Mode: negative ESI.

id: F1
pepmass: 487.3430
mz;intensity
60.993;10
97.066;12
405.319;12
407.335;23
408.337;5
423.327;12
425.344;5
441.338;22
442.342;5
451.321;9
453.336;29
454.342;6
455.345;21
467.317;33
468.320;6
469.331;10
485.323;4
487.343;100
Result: The ion is C30H47O5-. Energy setting: 27.5.

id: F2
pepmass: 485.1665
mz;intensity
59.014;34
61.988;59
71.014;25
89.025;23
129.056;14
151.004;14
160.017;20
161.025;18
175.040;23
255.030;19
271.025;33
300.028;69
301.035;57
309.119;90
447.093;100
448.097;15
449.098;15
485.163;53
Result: Fragments with one fitting formula: 129.056 C6H9O3-, 89.025 C3H5O3-, 71.014 C3H3O2-, 59.014 C2H3O2-. Formula: undetermined. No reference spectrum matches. Energy setting: 27.5.

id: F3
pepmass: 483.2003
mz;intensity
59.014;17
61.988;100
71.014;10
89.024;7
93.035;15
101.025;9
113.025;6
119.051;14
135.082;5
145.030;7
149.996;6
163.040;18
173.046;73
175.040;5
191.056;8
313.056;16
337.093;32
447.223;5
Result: Fragments with one fitting formula: 173.046 C7H9O5-, 113.025 C5H5O3-, 101.025 C4H5O3-, 93.035 C6H5O-, 89.024 C3H5O3-, 71.014 C3H3O2-, 59.014 C2H3O2-. Formula: undetermined. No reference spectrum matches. Energy setting: 27.5.

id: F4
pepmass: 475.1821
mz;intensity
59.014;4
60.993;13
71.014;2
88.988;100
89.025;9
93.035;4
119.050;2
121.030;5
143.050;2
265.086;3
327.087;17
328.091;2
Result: Fragments with one fitting formula: 89.025 C3H5O3-. Tentative formulas, best first: C22H27N4O8- (95% of fragment height). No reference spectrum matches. Energy setting: 27.5.

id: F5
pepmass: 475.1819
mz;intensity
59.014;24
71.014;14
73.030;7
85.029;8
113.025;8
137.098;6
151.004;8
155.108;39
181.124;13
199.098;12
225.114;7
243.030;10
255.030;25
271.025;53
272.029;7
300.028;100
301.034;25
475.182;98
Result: Fragments with one fitting formula: 155.108 C9H15O2-, 137.098 C9H13O-, 113.025 C5H5O3-, 85.029 C4H5O2-, 73.030 C3H5O2-, 71.014 C3H3O2-, 59.014 C2H3O2-. Formula: undetermined. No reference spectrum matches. Energy setting: 27.5.

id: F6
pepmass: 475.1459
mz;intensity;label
59.014;9;C2H3O2-
60.993;3;
71.014;8;C3H3O2-
72.993;3;
88.988;19;C2HO4-
89.024;12;C3H5O3-
101.024;4;
121.030;100;C7H5O2-
122.033;4;
125.024;3;
131.035;3;
149.046;5;C5H9O5-
293.087;9;C11H17O9-
415.125;3;
Result: Ion C20H27O13-, likely [M+CH3COO]- of C18H24O11; structure open. (p = 0.87). Energy setting: 27.5.
Chance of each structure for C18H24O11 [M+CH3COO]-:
- O=C(OC1OC(COC2OCC(O)C(O)C2O)C(O)C(O)C1O)c1ccccc1: 49%
- Paeonicluside, O=Cc1ccccc1OC1OC(COC2OCC(O)C(O)C2O)C(O)C(O)C1O: 3%
- not listed: 48%

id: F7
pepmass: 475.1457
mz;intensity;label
59.014;7;C2H3O2-
71.014;4;
89.024;4;
101.024;3;
133.030;28;C8H5O2-
135.045;12;C8H7O2-
151.061;3;
161.025;100;C9H5O3-
162.028;5;
179.035;10;C9H7O4-
475.146;81;C20H27O13- (precursor)
Result: Tentatively O=C(C=Cc1ccc(O)c(O)c1)OCC1OC(OCC(O)C(O)C(O)CO)C(O)C(O)C1O or a related isomer (C20H28O13, [M-H]-). (p = 0.52). Energy setting: 27.5.
Chance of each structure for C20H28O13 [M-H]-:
- O=C(C=Cc1ccc(O)c(O)c1)OCC1OC(OCC(O)C(O)C(O)CO)C(O)C(O)C1O: 30%
- not listed: 70%

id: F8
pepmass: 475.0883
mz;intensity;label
59.014;20;C2H3O2-
71.014;4;C3H3O2-
107.014;5;
151.004;16;
160.017;15;
163.004;5;
175.040;17;C10H7O3-
178.999;9;
227.035;4;C13H7O4-
243.030;11;C13H7O5-
255.030;34;
271.025;65;
272.029;7;
300.027;100;C15H8O7-•
301.035;87;C15H9O7-
302.039;7;
433.077;6;C20H17O11- (C2H2O lost)
475.088;63;C22H19O12- (precursor)
Result: Tentatively CC(=O)OC1C(CO)OC(Oc2c(-c3ccc(O)c(O)c3)oc3cc(O)cc(O)c3c2=O)C1O or a related isomer (C22H20O12, [M-H]-). Likely class: Flavonoids. (p = 0.52). Energy setting: 27.5.

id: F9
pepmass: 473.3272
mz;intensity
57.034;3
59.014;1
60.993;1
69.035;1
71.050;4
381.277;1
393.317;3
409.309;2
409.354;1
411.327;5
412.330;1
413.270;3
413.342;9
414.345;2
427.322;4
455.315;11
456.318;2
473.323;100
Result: Mass differences fit CH2O2 to 427.322. Fragments with one fitting formula: 71.050 C4H7O-, 69.035 C4H5O-, 59.014 C2H3O2-, 57.034 C3H5O-. Formula: undetermined. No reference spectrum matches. Energy setting: 27.5.

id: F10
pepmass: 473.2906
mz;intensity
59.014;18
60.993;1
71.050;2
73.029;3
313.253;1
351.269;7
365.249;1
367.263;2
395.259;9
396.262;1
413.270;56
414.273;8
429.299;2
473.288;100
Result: Mass differences fit C2H4O2 to 413.270. Tentative formulas, best first: C28H41O6- (78% of fragment height). If C28H41O6-: peaks explained: 413.270 C26H37O4-, 395.259 C26H35O3-, 367.263 C25H35O2-, 351.269 C25H35O-, 73.029 C3H5O2-, 59.014 C2H3O2-. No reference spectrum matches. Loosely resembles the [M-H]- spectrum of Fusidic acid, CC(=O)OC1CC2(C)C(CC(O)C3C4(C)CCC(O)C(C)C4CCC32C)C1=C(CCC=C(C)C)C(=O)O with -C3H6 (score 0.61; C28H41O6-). Energy setting: 27.5.

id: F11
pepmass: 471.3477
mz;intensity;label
393.314;1;
423.328;1;C29H43O2- (CH4O2 lost)
471.348;100;C30H47O4- (precursor)
Result: The ion is C30H47O4-. Likely class: Prenol lipids. (p = 1.00). Energy setting: 27.5.

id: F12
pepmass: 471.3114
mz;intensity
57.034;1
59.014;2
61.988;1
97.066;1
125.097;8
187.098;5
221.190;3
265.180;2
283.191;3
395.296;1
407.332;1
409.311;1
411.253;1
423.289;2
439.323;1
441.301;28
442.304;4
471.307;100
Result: Mass differences fit CH2O to 441.301. Tentative formulas, best first: C29H43O5- (73% of fragment height). If C29H43O5-: fragments: 441.301 C28H41O4-, 411.253 C26H35O4-, 283.191 C16H27O4-, 221.190 C15H25O-, 187.098 C9H15O4-, 125.097 C8H13O-, 97.066 C6H9O-, 59.014 C2H3O2-, 57.034 C3H5O-. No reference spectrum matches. Energy setting: 27.5.

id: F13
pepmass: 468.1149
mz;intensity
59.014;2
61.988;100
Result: Tentative formulas, best first: C20H22NO12- (100% of fragment height); C21H26NO7S2- (100% of fragment height). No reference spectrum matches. Energy setting: 27.5.

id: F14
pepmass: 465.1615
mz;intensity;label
59.014;54;C2H3O2-
71.014;11;C3H3O2-
89.024;9;C3H5O3-
125.025;44;C6H5O3-
149.025;8;C8H5O3-
151.004;11;
153.020;12;C7H5O4-
165.019;21;C8H5O4-
177.019;15;C9H5O4-
179.035;41;C9H7O4-
180.043;26;C9H8O4-•
194.059;16;C10H10O4-•
195.066;100;C10H11O4-
225.077;23;C11H13O5-
275.056;10;
285.040;21;
303.051;38;
357.119;29;C16H21O9-
Result: Tentative composition C19H29O13-. (p = 0.78). Energy setting: 27.5.

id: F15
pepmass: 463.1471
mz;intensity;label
59.014;13;C2H3O2-
61.988;20;
71.014;8;C3H3O2-
75.009;7;C2H3O3-
89.024;5;C3H5O3-
145.030;14;C9H5O2-
198.068;10;C11H8N3O-
241.073;67;C12H9N4O2-
242.078;18;
243.088;8;
285.100;9;C14H13N4O3-
307.082;5;C15H15O7-
329.151;5;C18H21N2O4-
373.141;18;C19H21N2O6- (CH2N2O3 lost)
377.147;6;C17H21N4O6- (C3H2O3 lost)
401.146;5;C19H21N4O6- (CH2O3 lost)
419.157;100;C19H23N4O7- (CO2 lost)
420.160;12;
Result: Tentative composition C20H23N4O9-. (p = 0.81). Energy setting: 27.5.

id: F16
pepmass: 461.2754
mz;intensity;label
59.014;100;C2H3O2-
61.988;27;
71.014;10;C3H3O2-
73.030;4;
85.030;4;
89.024;11;C3H5O3-
93.035;5;C6H5O-
101.025;8;C4H5O3-
113.025;5;C5H5O3-
119.035;5;C4H7O4-
119.050;3;
121.030;2;
137.025;6;C7H5O3-
145.029;2;
161.046;3;
179.057;3;
271.061;5;
401.257;9;
Result: Tentative composition C23H41O9-. (p = 0.83). Energy setting: 27.5.

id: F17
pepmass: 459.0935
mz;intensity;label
59.014;14;C2H3O2-
61.988;8;
93.035;2;
108.022;4;
109.030;3;
145.030;5;C9H5O2-
151.004;2;
152.012;4;
153.020;5;C7H5O4-
173.046;2;
211.040;2;
227.035;70;C13H7O4-
228.039;6;
255.030;97;
256.035;13;
284.033;100;C15H8O6-•
285.039;27;
459.093;85;C22H19O11- (precursor)
Result: Ion C22H19O11-, likely [M-H]- of C22H20O11; structure open. Likely class: Flavonoids. (p = 0.97). Energy setting: 27.5.
Chance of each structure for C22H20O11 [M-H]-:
- 5'-O-Acetyljuglanin, CC(=O)OCC1OC(Oc2c(-c3ccc(O)cc3)oc3cc(O)cc(O)c3c2=O)C(O)C1O: 10%
- not listed: 90%

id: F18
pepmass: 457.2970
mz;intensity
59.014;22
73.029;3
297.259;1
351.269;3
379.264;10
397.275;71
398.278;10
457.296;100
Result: Fragments with one fitting formula: 59.014 C2H3O2-. Tentative formulas, best first: C28H41O5- (78% of fragment height). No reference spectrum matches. Energy setting: 27.5.

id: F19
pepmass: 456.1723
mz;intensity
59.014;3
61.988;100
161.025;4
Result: Tentative formulas, best first: C17H30NO13- (100% of fragment height). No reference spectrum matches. Energy setting: 27.5.

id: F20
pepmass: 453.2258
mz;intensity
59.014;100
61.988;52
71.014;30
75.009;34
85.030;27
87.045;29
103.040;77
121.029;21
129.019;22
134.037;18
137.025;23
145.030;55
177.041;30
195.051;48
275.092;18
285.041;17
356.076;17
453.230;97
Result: Fragments with one fitting formula: 129.019 C5H5O4-, 103.040 C4H7O3-, 87.045 C4H7O2-, 85.030 C4H5O2-, 75.009 C2H3O3-, 71.014 C3H3O2-, 59.014 C2H3O2-. Tentative formulas, best first: C27H33O6- (83% of fragment height). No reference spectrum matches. Energy setting: 27.5.

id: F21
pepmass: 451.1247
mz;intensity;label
59.014;5;C2H3O2-
97.030;6;C5H5O2-
109.030;21;C6H5O2-
123.045;12;C7H7O2-
125.025;17;C6H5O3-
137.025;14;C7H5O3-
149.024;4;C8H5O3-
151.040;10;C8H7O3-
161.061;5;C10H9O2-
165.019;5;C8H5O4-
179.035;7;C9H7O4-
187.040;5;C11H7O3-
203.071;15;C12H11O3-
205.051;9;C11H9O4-
245.082;19;C14H13O4-
289.072;100;C15H13O6-
290.075;9;
451.124;10;C21H23O11- (precursor)
Result: Tentatively Catechin 7-O-glucopyranoside, OCC1OC(Oc2cc(O)c3c(c2)OC(c2ccc(O)c(O)c2)C(O)C3)C(O)C(O)C1O or a related isomer (C21H24O11, [M-H]-). Likely class: Flavonoids. (p = 0.52). Energy setting: 27.5.
Chance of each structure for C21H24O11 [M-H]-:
- Catechin 7-O-glucopyranoside, OCC1OC(Oc2cc(O)c3c(c2)OC(c2ccc(O)c(O)c2)C(O)C3)C(O)C(O)C1O: 38%
- Catechin-5-O-glucoside, OCC1OC(Oc2cc(O)cc3c2CC(O)C(c2ccc(O)c(O)c2)O3)C(O)C(O)C1O: 14%
- not listed: 48%

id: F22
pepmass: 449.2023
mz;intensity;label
59.014;16;C2H3O2-
61.988;13;
71.014;6;C3H3O2-
85.030;11;C4H5O2-
93.035;5;C6H5O-
107.014;6;
135.045;23;C8H7O2-
137.097;7;C9H13O-
151.004;37;
155.108;48;C9H15O2-
173.046;4;
187.077;11;C12H11O2-
191.056;100;C7H11O6-
192.059;4;
199.097;11;C10H15O4-
257.082;13;
287.056;30;
449.202;58;C20H33O11- (precursor)
Result: Tentative composition C20H33O11-. (p = 0.78). Energy setting: 27.5.

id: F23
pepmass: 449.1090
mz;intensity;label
59.014;57;C2H3O2-
61.988;100;
71.014;30;C3H3O2-
73.030;9;C3H5O2-
85.030;15;C4H5O2-
89.025;13;C3H5O3-
93.035;39;C6H5O-
101.025;26;C4H5O3-
113.025;15;C5H5O3-
122.038;51;C7H6O2-•
123.046;33;C7H7O2-
137.025;83;C7H5O3-
161.046;9;C6H9O5-
281.067;54;C13H13O7-
389.218;36;
405.119;75;C20H21O9- (CO2 lost)
406.122;8;
449.108;45;C21H21O11- (precursor)
Result: The ion is C21H21O11-. (p = 0.96). Energy setting: 27.5.

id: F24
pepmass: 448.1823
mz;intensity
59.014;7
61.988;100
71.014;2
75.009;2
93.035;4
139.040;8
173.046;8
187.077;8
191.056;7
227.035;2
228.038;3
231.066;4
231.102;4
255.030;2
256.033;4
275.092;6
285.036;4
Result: Fragments with one fitting formula: 173.046 C7H9O5-, 139.040 C7H7O3-, 59.014 C2H3O2-. Formula: undetermined. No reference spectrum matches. Energy setting: 27.5.

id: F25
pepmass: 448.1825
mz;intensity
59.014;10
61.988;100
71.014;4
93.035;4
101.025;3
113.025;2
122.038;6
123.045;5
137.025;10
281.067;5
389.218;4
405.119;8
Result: Tentative formulas, best first: C19H30NO11- (78% of fragment height). If C19H30NO11-: fragment formulas: 137.025 C7H5O3-, 123.045 C7H7O2-, 93.035 C6H5O-, 71.014 C3H3O2-, 59.014 C2H3O2-. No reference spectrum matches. Energy setting: 27.5.
